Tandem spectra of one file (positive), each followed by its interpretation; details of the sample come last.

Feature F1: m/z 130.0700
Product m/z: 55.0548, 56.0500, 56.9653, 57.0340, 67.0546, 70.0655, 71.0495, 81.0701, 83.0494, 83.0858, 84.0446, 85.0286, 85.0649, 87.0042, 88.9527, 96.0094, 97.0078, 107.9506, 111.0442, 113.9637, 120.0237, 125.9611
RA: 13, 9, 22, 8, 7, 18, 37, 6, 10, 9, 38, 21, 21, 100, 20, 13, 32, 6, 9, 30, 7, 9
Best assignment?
Fragments with one fitting formula: 83.0858 C6H11+, 81.0701 C6H9+, 70.0655 C4H8N+, 67.0546 C5H7+, 56.0500 C3H6N+, 55.0548 C4H7+. Often a marker: 70.0655 (proline immonium); isomers are possible. Elutes at 0.7 min.

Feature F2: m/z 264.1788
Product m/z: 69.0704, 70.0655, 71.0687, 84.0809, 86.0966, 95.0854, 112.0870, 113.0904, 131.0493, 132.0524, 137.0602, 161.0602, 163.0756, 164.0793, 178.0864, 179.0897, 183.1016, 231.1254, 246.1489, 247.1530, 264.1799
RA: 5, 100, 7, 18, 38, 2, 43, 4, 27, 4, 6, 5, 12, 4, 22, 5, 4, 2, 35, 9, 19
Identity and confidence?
Fragments with one fitting formula: 112.0870 C5H10N3+, 86.0966 C5H12N+, 84.0809 C5H10N+, 70.0655 C4H8N+, 69.0704 C5H9+. Often a marker: 86.0966 (leucine or isoleucine immonium), 84.0809 (lysine or pipecolate immonium), 70.0655 (proline immonium); isomers are possible. Elutes at 0.7 min.

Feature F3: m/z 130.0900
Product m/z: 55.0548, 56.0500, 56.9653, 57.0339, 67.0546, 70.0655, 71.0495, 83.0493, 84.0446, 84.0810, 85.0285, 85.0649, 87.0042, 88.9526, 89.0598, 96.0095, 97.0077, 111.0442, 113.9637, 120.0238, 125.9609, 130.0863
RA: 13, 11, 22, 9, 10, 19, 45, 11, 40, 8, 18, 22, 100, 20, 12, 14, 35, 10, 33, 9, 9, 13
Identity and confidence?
No annotation. Elutes at 0.7 min.

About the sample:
Species: Homo sapiens
MS platform: Q Exactive
Sample metadata: extract: ethanol-water (9:1); clinical group: healthy; material: anal region; method: C18 positive ESI, Q Exactive
Study: Amerindians UrbanizationGradient
